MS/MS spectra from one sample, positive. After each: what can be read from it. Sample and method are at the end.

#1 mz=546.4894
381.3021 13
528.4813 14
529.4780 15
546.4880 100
Ion formula C35H64NO3+; adduct and structure open. A better scan would help confirm this. RT = 8.6 min

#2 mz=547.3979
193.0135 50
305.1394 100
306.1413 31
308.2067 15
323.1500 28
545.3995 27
Ion formula C33H55O6+; adduct and structure open. A better scan would help confirm this. RT = 10.8 min

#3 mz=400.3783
133.9725 4
174.0896 6
202.1238 8
228.1347 5
311.2944 100 C20H39O2+ (C4H11NO lost)
312.2963 16
341.1748 6
372.1845 5
373.1855 9
388.2144 8
400.3820 7 C24H50NO3+ (precursor)
Ion formula C24H50NO3+; adduct and structure open. A better scan would help confirm this. Estimated probability 0.96. RT = 7.6 min

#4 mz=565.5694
281.2956 17 C18H37N2+
282.2788 93 C18H36NO+
283.2827 18
284.2814 3
299.3048 19 C18H39N2O+
300.3052 4
309.3276 18
310.3111 100 C20H40NO+
311.3143 16
312.3219 4
327.3359 20 C20H43N2O+
328.3394 5
563.3707 3
565.5686 6 C36H73N2O2+ (precursor)
Likely N-[2-(hexadecanoylamino)ethyl]octadecanamide, CCCCCCCCCCCCCCCCCC(=O)NCCNC(=O)CCCCCCCCCCCCCCC or a close isomer (C36H72N2O2, [M+H]+). Class: Fatty Acyls. Estimated probability 0.73. RT = 10.3 min.
Candidates for C36H72N2O2 [M+H]+, with the chance of each: N-[2-(hexadecanoylamino)ethyl]octadecanamide, CCCCCCCCCCCCCCCCCC(=O)NCCNC(=O)CCCCCCCCCCCCCCC (0.73) | not listed (0.27)

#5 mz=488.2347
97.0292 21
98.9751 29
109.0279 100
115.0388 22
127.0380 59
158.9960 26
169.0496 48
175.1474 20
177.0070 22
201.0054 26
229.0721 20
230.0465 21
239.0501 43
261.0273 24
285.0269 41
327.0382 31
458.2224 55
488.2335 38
Mass differences fit CH2O to 458.2224. By mass alone: 115.0388 C5H7O3+. Formula: undetermined. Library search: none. RT = 6.6 min

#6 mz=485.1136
223.0644 7
225.0595 5
299.0727 7 C17H15O3S+
301.0543 7
485.1111 100 C23H21F3N2NaO3S+ (precursor)
Tentative composition C23H21F3N2NaO3S+. This ion alone may not settle the call. Estimated probability 0.86. RT = 7.8 min

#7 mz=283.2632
69.0704 24 C5H9+
79.0544 37 C6H7+
81.0694 52 C6H9+
83.0854 100 C6H11+
93.0697 68 C7H9+
95.0844 77
97.0645 45 C6H9O+
97.1006 53 C7H13+
107.0856 92 C8H11+
109.1005 51 C8H13+
111.0803 35 C7H11O+
121.1008 75 C9H13+
123.1157 20 C9H15+
135.1167 67 C10H15+
139.1115 29 C9H15O+
149.1321 71 C11H17+
153.1256 22
163.1486 21
Ion C18H35O2+, likely [M+H]+ of C18H34O2; structure open. Class: Fatty Acyls. Estimated probability 0.85. RT = 7.2 min

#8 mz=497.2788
184.8890 7
308.1184 4
385.1533 4 C20H27NaO4P+
441.2175 26 C24H35NaO4P+ (C4H8 lost)
442.2211 11
497.2808 100 C28H43NaO4P+ (precursor)
[M+Na]+ of C28H43O4P; best candidate, uncertain: bis(2,4-ditert-butylphenyl) hydrogen phosphate, CC(C)(C)c1ccc(OP(=O)(O)Oc2ccc(C(C)(C)C)cc2C(C)(C)C)c(C(C)(C)C)c1. Class: Organic phosphoric acids and derivatives. This ion alone may not settle the call. Estimated probability 0.54. RT = 8.3 min

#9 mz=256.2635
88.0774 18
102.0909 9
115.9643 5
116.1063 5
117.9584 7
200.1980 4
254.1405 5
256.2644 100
Ion C16H34NO+, likely [M+H]+ of C16H33NO; structure open. RT = 7.8 min

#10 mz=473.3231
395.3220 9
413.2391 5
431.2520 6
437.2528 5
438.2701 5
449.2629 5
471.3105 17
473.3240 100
Tentative composition C27H46NaO5+. A better scan would help confirm this. RT = 6.1 min

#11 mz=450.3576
69.0702 6 C5H9+
81.0702 15 C6H9+
85.0285 18 C4H5O2+
95.0844 23 C7H11+
107.0864 6
109.1005 17 C8H13+
121.0999 7
123.1160 7 C9H15+
135.1182 8
137.1321 8 C10H17+
144.1031 18
145.0997 7
147.1143 14
189.1631 6 C14H21+
201.1624 7
203.1763 4
230.1405 4
450.3571 100 C27H48NO4+ (precursor)
Ion formula C27H48NO4+; adduct and structure open. A better scan would help confirm this. Estimated probability 0.96. RT = 6.6 min

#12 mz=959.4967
169.0487 5 C8H9O4+
485.1318 3
959.4979 100 C49H76NaO17+ (precursor)
Ion C49H76NaO17+, likely [M+Na]+ of C49H76O17; structure open. This ion alone may not settle the call. Estimated probability 0.92. RT = 6.5 min

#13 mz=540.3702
104.1069 27 C5H14NO+
120.0795 39
161.1307 10
166.0856 100 C9H12NO2+
167.0885 20
173.1323 10 C13H17+
184.0722 19 C9H12O4+•
211.1441 13
215.1788 20 C16H23+
225.1658 10
248.1309 15
321.2586 47 C24H33+
339.2687 47 C24H35O+
340.2734 17
483.2482 48
496.3499 12
504.3474 56 C33H46NO3+ (2 H2O lost)
505.3478 24
Likely Phe-DCA, CC(CCC(=O)NC(Cc1ccccc1)C(=O)O)C1CCC2C3CCC4CC(O)CCC4(C)C3CC(O)C12C or a close isomer (C33H49NO5, [M+H]+). Class: Steroids and steroid derivatives. A better scan would help confirm this. Estimated probability 0.85. RT = 6.3 min.
Candidates for C33H49NO5 [M+H]+, with the chance of each: Phe-DCA, CC(CCC(=O)NC(Cc1ccccc1)C(=O)O)C1CCC2C3CCC4CC(O)CCC4(C)C3CC(O)C12C (0.29) | Phenylalanine conjugated chenodeoxycholic acid, CC(CCC(=O)NC(Cc1ccccc1)C(=O)O)C1CCC2C3C(O)CC4CC(O)CCC4(C)C3CCC12C (0.07) | not listed (0.64)

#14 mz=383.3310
95.0855 13 C7H11+
107.0853 28 C8H11+
109.0998 10
121.1010 17 C9H13+
135.1163 17 C10H15+
149.1333 25
159.1169 13 C12H15+
161.1323 19 C12H17+
163.1488 100 C12H19+
175.1487 21 C13H19+
177.1626 24 C13H21+
187.1495 14
189.1649 11
201.1660 15
215.1783 15 C16H23+
229.1958 12 C17H25+
365.3228 19
383.3355 9
Ion C27H43O+, likely [M+H]+ of C27H42O; structure open. Class: Steroids and steroid derivatives. A better scan would help confirm this. Estimated probability 0.76. RT = 7.3 min

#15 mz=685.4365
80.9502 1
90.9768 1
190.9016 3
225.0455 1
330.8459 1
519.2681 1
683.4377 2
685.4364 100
Reads as siloxane background ion. A better scan would help confirm this. Estimated probability 0.93. RT = 11.2 min

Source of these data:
Species: Acinonyx jubatus
MS platform: maXis
Health: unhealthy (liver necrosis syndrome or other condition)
Material: feces
Treatment: pre-transition diet
Data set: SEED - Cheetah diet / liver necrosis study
